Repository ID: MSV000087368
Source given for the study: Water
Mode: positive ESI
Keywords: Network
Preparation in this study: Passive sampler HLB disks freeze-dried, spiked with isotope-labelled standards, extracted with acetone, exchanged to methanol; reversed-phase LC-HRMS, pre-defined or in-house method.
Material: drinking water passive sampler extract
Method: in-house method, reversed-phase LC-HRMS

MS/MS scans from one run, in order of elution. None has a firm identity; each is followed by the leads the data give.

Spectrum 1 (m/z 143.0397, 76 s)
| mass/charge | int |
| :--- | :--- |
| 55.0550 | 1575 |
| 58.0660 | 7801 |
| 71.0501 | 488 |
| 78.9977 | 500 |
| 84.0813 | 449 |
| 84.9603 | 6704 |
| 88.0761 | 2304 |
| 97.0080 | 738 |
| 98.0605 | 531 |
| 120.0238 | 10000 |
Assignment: By mass alone: 98.0605 C5H8NO+.

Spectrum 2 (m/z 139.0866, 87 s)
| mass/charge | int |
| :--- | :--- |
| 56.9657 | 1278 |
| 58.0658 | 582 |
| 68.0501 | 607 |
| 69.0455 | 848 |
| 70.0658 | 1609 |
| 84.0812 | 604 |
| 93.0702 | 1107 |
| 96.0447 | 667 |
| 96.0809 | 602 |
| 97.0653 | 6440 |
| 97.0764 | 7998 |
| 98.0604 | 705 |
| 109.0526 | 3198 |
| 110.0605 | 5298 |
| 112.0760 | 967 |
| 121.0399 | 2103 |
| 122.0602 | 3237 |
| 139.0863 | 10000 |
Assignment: Likely formula C7H10N2O ([M+H]+, ion C7H11N2O+). Confidence 0.82.
Possible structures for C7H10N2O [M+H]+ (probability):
  0.20 3-imino-5,6,7,8-tetrahydropyrrolizin-1-ol, N=C1C=C(O)C2CCCN12
  0.07 1,2,3,3a,4,6-hexahydroindazol-5-one, O=C1CC=C2NNCC2C1
  0.73 not listed
Peaks:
  58.0658 = C3H8N+
  68.0501 = C4H6N+
  69.0455 = C3H5N2+
  70.0658 = C4H8N+
  84.0812 = C5H10N+
  96.0447 = C5H6NO+
  96.0809 = C6H10N+
  97.0653 = C6H9O+
  97.0764 = C5H9N2+
  98.0604 = C5H8NO+
  109.0526 = C6H7NO+•
  110.0605 = C6H8NO+
  112.0760 = C6H10NO+
  122.0602 = C7H8NO+
  139.0863 = C7H11N2O+ precursor

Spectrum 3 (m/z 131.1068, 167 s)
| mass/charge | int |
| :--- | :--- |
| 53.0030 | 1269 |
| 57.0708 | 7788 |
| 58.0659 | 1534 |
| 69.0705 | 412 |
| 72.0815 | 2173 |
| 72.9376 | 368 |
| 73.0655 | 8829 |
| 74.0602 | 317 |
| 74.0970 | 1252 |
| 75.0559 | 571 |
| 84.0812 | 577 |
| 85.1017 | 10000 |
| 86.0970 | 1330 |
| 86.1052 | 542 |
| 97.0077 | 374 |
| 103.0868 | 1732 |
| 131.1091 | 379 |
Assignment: Precursor loses CH2O2 to 85.1017. By mass alone: 103.0868 C4H11N2O+, 84.0812 C5H10N+.

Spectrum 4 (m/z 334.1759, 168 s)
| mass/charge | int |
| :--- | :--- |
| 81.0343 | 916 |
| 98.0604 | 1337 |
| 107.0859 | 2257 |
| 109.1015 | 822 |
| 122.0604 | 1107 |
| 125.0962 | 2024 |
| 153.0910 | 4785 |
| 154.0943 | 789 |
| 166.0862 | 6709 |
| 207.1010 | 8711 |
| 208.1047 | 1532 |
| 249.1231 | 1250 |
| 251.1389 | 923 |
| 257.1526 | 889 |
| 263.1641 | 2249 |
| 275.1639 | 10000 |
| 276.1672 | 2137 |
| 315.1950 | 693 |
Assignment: Tentative composition C17H24N3O4+. The call may need more than this one scan. Confidence 0.76.
Peaks:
  81.0343 = C5H5O+
  98.0604 = C5H8NO+
  107.0859 = C8H11+
  109.1015 = C8H13+
  122.0604 = C7H8NO+
  125.0962 = C8H13O+
  153.0910 = C9H13O2+
  166.0862 = C9H12NO2+
  207.1010 = C12H15O3+
  249.1231 = C13H17N2O3+
  251.1389 = C13H19N2O3+
  263.1641 = C16H23O3+

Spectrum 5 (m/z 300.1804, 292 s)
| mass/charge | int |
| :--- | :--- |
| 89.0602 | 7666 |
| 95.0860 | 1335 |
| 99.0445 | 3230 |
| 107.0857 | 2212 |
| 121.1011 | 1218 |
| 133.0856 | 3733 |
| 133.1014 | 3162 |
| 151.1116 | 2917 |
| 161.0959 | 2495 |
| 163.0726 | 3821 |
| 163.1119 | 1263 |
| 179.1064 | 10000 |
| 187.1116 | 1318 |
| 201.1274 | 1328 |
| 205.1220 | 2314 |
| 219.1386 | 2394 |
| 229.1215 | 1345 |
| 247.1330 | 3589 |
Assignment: Likely artemisinin, CC1CCC2C(C)C(=O)OC3OC4(C)CCC1C32OO4 (C15H22O5, [M+NH4]+). Confidence 0.78.
Possible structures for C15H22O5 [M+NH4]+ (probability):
  0.78 artemisinin, CC1CCC2C(C)C(=O)OC3OC4(C)CCC1C32OO4
  0.04 CC1CC(=O)C2(C(C)C)OC3(O)CC12CC(=O)C3(C)O
  0.18 not listed
Peaks:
  89.0602 = C4H9O2+
  95.0860 = C7H11+
  99.0445 = C5H7O2+
  107.0857 = C8H11+
  121.1011 = C9H13+
  133.0856 = C6H13O3+
  133.1014 = C10H13+
  151.1116 = C10H15O+
  161.0959 = C11H13O+
  163.1119 = C11H15O+
  179.1064 = C11H15O2+
  187.1116 = C13H15O+
  201.1274 = C14H17O+
  205.1220 = C13H17O2+
  219.1386 = C14H19O2+
  229.1215 = C15H17O2+
  247.1330 = C15H19O3+

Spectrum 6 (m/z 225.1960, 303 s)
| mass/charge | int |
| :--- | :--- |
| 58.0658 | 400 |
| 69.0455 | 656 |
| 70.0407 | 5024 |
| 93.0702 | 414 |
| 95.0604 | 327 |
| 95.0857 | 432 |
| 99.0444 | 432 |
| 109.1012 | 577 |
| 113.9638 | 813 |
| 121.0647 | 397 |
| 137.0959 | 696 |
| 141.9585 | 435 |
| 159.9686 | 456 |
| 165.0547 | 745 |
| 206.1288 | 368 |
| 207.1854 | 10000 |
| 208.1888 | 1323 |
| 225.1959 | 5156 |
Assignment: Likely formula C13H24N2O ([M+H]+, ion C13H25N2O+). Confidence 0.89.
Possible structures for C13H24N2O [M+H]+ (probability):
  0.36 1-(1H-imidazol-2-yl)decan-1-ol, CCCCCCCCCC(O)c1ncc[nH]1
  0.12 1-(1H-imidazol-2-yl)decan-2-ol, CCCCCCCCC(O)Cc1ncc[nH]1
  0.04 CCCCCCCCCC(O)c1cnc[nH]1 (in silico)
  0.48 not listed
Peaks:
  58.0658 = C3H8N+
  69.0455 = C3H5N2+
  93.0702 = C7H9+
  95.0857 = C7H11+
  109.1012 = C8H13+
  137.0959 = C9H13O+
  207.1854 = C13H23N2+
  225.1959 = C13H25N2O+ precursor

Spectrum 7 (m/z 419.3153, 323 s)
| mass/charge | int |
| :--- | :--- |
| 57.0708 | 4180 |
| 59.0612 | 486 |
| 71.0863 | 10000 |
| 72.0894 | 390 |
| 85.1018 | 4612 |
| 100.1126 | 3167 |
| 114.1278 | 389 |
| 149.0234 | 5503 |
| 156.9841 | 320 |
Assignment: Tentative composition C26H43O4+. The call may need more than this one scan. Confidence 0.79.
Peaks:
  57.0708 = C4H9+
  71.0863 = C5H11+
  85.1018 = C6H13+
  149.0234 = C8H5O3+

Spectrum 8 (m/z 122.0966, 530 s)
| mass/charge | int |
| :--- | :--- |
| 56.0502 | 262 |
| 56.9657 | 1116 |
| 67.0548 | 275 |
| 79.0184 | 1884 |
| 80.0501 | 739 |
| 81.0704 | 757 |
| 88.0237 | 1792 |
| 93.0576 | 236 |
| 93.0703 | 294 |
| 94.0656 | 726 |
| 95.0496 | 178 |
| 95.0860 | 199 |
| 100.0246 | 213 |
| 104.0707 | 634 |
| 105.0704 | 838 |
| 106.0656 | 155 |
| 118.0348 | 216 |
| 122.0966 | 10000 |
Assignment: Tentative composition C8H12N+. The call may need more than this one scan.

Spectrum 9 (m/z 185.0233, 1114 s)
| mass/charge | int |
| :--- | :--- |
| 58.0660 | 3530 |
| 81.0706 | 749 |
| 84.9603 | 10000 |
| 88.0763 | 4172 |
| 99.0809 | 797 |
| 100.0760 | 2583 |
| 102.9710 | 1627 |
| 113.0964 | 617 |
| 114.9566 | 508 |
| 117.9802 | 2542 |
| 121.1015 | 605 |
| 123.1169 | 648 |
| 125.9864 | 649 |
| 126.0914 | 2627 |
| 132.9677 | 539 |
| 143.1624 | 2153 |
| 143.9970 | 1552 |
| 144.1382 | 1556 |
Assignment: No annotation.

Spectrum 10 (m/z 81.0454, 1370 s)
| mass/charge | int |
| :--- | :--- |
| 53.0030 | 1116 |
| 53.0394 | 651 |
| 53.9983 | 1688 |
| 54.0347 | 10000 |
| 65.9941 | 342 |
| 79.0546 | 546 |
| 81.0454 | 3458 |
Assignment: Precursor loses HCN to 54.0347.

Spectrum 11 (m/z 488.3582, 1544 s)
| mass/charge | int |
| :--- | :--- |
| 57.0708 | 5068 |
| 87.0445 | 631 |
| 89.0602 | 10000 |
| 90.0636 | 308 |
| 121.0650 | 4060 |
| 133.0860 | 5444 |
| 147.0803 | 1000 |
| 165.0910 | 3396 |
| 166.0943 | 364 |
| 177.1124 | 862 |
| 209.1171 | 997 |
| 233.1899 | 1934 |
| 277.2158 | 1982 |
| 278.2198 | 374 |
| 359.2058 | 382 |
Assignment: Likely CC(C)(C)CC(C)(C)c1ccc(OCCOCCOCCOCCOCCOCCO)cc1 (C26H46O7, [M+NH4]+). Likely class: Benzene and substituted derivatives. Confidence 0.77.
Possible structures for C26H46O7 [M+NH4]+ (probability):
  0.77 CC(C)(C)CC(C)(C)c1ccc(OCCOCCOCCOCCOCCOCCO)cc1
  0.23 not listed
Peaks:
  57.0708 = C4H9+
  87.0445 = C4H7O2+
  121.0650 = C8H9O+
  147.0803 = C10H11O+
  165.0910 = C10H13O2+
  209.1171 = C12H17O3+
  233.1899 = C16H25O+

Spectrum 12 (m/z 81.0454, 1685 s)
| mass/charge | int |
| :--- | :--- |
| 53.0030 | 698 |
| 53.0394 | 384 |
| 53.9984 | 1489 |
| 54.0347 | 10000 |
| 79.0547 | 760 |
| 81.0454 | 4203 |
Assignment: Precursor loses HCN to 54.0347.

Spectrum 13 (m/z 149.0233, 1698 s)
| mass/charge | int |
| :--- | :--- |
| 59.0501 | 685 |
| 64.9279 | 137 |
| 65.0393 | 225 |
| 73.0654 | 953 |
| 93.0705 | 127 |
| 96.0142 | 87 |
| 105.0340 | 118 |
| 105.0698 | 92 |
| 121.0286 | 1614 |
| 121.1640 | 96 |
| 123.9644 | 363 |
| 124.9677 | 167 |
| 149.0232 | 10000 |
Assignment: Ion formula C8H5O3+; adduct and structure open. May be an in-source fragment.

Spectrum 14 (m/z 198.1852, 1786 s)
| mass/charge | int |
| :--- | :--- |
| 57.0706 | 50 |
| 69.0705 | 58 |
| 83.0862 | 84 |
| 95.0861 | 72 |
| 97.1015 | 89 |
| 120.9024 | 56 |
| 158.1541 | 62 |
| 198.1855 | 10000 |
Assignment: Likely formula C12H23NO ([M+H]+, ion C12H24NO+). Confidence 0.73.
Peaks:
  57.0706 = C4H9+
  69.0705 = C5H9+
  83.0862 = C6H11+
  95.0861 = C7H11+
  97.1015 = C7H13+
  158.1541 = C9H20NO+
  198.1855 = C12H24NO+ precursor

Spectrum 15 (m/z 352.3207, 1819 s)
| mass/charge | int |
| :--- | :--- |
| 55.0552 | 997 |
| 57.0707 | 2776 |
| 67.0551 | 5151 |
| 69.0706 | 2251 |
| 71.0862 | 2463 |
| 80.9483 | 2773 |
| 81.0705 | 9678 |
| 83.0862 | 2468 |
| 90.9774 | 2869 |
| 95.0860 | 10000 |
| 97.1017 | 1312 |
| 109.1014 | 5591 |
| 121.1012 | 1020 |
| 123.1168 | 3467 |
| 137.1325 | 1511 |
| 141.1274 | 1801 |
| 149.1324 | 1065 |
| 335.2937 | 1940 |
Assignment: A weak lead: FA 22:3, C22H38O2, [M+NH4]+. Confidence 0.52.
Peaks:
  55.0552 = C4H7+
  57.0707 = C4H9+
  67.0551 = C5H7+
  69.0706 = C5H9+
  71.0862 = C5H11+
  81.0705 = C6H9+
  83.0862 = C6H11+
  95.0860 = C7H11+
  97.1017 = C7H13+
  109.1014 = C8H13+
  121.1012 = C9H13+
  123.1168 = C9H15+
  137.1325 = C10H17+
  141.1274 = C9H17O+
  149.1324 = C11H17+
  335.2937 = C22H39O2+

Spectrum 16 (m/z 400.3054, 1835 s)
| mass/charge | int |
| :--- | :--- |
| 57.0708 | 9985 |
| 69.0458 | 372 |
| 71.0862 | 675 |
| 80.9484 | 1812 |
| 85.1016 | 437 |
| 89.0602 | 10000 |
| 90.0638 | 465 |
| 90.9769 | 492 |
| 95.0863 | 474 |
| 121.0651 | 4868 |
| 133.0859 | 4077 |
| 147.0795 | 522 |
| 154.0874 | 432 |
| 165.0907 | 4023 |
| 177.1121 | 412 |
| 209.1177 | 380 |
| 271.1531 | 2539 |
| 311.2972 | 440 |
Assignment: Likely Triton X-45(n=4), CC(C)(C)CC(C)(C)c1ccc(OCCOCCOCCOCCO)cc1 (C22H38O5, [M+NH4]+). Likely class: Benzene and substituted derivatives. Confidence 0.72.
Possible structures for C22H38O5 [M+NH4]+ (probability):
  0.72 Triton X-45(n=4), CC(C)(C)CC(C)(C)c1ccc(OCCOCCOCCOCCO)cc1
  0.28 not listed
Peaks:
  57.0708 = C4H9+
  71.0862 = C5H11+
  85.1016 = C6H13+
  95.0863 = C7H11+
  121.0651 = C8H9O+
  165.0907 = C10H13O2+
  271.1531 = C14H23O5+

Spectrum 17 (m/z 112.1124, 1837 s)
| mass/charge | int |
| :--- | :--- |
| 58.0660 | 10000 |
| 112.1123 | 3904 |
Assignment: Tentative composition C7H14N+. The call may need more than this one scan. Confidence 0.63.
Possible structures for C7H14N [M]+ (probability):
  0.22 1,1-dimethyl-3,6-dihydro-2H-pyridin-1-ium, C[N+]1(C)CC=CCC1
  0.78 not listed
Peaks:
  58.0660 = C3H8N+
  112.1123 = C7H14N+ precursor

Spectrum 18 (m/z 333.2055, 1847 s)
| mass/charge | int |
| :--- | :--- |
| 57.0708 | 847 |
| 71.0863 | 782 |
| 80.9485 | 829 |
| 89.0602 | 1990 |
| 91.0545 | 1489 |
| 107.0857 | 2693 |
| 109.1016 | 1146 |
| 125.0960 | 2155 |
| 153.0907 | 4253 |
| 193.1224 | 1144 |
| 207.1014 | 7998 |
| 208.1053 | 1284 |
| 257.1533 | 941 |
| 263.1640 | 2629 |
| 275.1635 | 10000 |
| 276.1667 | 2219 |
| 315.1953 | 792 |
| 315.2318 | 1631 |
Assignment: Tentatively Cannabichromanon, CCCCCc1cc(O)c2c(c1)OC(C)(C)C(CCC(C)=O)C2=O or a related isomer (C20H28O4, [M+H]+). Likely class: Benzopyrans. Confidence 0.52.
Possible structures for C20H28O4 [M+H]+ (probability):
  0.33 Cannabichromanon, CCCCCc1cc(O)c2c(c1)OC(C)(C)C(CCC(C)=O)C2=O
  0.67 not listed
Peaks:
  57.0708 = C4H9+
  71.0863 = C5H11+
  91.0545 = C7H7+
  107.0857 = C8H11+
  109.1016 = C8H13+
  125.0960 = C8H13O+
  153.0907 = C9H13O2+
  193.1224 = C12H17O2+
  207.1014 = C12H15O3+
  257.1533 = C17H21O2+
  263.1640 = C16H23O3+
  275.1635 = C17H23O3+
  315.1953 = C20H27O3+

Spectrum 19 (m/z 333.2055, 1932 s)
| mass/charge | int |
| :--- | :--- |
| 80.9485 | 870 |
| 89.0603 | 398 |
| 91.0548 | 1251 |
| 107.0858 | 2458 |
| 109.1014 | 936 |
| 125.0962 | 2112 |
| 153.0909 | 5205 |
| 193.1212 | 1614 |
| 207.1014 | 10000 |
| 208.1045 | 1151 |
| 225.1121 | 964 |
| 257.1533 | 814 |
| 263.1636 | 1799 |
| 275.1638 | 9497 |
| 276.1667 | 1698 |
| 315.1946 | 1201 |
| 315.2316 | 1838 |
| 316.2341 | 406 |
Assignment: Tentatively Cannabichromanon, CCCCCc1cc(O)c2c(c1)OC(C)(C)C(CCC(C)=O)C2=O or a related isomer (C20H28O4, [M+H]+). Likely class: Benzopyrans. Confidence 0.52.
Possible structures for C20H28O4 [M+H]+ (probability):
  0.33 Cannabichromanon, CCCCCc1cc(O)c2c(c1)OC(C)(C)C(CCC(C)=O)C2=O
  0.67 not listed
Peaks:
  91.0548 = C7H7+
  107.0858 = C8H11+
  109.1014 = C8H13+
  125.0962 = C8H13O+
  153.0909 = C9H13O2+
  207.1014 = C12H15O3+
  225.1121 = C12H17O4+
  257.1533 = C17H21O2+
  263.1636 = C16H23O3+
  275.1638 = C17H23O3+
  315.1946 = C20H27O3+

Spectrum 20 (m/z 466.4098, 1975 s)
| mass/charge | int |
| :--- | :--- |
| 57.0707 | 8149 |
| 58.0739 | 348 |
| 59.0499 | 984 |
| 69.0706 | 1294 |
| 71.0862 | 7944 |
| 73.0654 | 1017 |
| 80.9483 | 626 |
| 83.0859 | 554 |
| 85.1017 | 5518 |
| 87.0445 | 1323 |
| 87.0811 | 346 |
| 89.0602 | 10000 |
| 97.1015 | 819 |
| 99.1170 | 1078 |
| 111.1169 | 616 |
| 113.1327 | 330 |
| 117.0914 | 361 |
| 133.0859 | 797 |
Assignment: Tentatively CCCCCCCCCCCCCCCOCCOCCOCCOCCOCCO or a related isomer (C25H52O6, [M+NH4]+). Likely class: Organooxygen compounds. Confidence 0.51.
Possible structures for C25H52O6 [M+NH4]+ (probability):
  0.13 CCCCCCCCCCCCCCCOCCOCCOCCOCCOCCO
  0.05 CCCCCCCCCCCCCOCC(C)OCC(C)OCCOCCOCCO
  0.82 not listed
Peaks:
  57.0707 = C4H9+
  59.0499 = C3H7O+
  69.0706 = C5H9+
  71.0862 = C5H11+
  73.0654 = C4H9O+
  83.0859 = C6H11+
  85.1017 = C6H13+
  87.0445 = C4H7O2+
  97.1015 = C7H13+
  99.1170 = C7H15+
  111.1169 = C8H15+

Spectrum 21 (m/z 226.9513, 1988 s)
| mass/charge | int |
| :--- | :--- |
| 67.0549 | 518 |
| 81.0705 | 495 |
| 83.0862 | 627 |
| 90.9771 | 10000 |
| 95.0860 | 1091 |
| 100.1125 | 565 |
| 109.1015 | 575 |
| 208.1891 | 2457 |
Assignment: Probably not a sample metabolite as such: salt cluster ion, C3H3O6Na4+. Confidence 0.97.

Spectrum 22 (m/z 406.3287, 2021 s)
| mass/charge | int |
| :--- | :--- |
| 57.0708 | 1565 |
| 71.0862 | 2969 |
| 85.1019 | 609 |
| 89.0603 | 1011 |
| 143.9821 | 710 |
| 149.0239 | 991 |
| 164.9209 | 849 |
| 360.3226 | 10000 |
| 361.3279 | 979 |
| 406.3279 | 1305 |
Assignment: Ion formula C23H45NNaO3+; adduct and structure open. This ion alone may not settle the call.

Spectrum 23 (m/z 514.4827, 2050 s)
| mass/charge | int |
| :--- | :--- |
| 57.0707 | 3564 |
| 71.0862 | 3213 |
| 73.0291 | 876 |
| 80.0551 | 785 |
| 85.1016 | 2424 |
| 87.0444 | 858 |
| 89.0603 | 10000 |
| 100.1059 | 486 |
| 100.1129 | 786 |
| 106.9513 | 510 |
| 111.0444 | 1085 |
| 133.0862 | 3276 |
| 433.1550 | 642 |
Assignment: Tentative composition C31H64NO4+. Confidence 0.56.
Peaks:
  57.0707 = C4H9+
  71.0862 = C5H11+
  73.0291 = C3H5O2+
  85.1016 = C6H13+
  87.0444 = C4H7O2+
  111.0444 = C6H7O2+

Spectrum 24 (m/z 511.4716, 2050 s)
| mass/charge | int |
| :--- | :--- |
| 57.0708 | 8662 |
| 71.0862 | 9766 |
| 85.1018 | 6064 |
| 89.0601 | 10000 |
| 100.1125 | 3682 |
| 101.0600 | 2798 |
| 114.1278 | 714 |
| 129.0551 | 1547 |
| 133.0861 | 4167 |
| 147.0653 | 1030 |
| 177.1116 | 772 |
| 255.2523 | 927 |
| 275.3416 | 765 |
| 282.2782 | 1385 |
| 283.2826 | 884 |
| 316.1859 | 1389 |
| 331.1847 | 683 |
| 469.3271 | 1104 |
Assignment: Tentative composition C32H63O4+. The call may need more than this one scan. Confidence 0.70.
Peaks:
  57.0708 = C4H9+
  71.0862 = C5H11+
  85.1018 = C6H13+
  101.0600 = C5H9O2+
  129.0551 = C6H9O3+
  147.0653 = C6H11O4+

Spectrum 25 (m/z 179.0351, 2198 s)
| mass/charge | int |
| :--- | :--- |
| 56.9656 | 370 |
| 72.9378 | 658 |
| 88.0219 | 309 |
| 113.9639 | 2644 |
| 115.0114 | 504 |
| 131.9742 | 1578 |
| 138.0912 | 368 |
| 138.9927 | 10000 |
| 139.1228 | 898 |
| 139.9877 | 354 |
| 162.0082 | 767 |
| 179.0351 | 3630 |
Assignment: Probably not a sample metabolite as such: iron adduct ion, FeC3H13N3O2+. Confidence 0.83.
